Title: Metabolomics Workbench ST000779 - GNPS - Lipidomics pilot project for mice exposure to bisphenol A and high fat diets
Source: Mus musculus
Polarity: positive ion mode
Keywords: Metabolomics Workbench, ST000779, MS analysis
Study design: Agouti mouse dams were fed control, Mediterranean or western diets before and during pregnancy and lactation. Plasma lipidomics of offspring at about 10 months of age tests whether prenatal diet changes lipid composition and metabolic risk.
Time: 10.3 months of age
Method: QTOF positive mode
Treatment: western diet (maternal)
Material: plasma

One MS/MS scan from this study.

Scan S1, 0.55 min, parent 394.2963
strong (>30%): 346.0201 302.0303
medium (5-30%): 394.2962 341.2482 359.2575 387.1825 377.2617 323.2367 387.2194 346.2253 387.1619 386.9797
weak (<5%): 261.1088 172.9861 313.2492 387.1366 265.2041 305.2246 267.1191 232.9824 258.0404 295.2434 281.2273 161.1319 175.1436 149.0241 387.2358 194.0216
Ion formula probably C23H40NO4+. Some main peaks are unassigned, so the spectrum may be mixed.
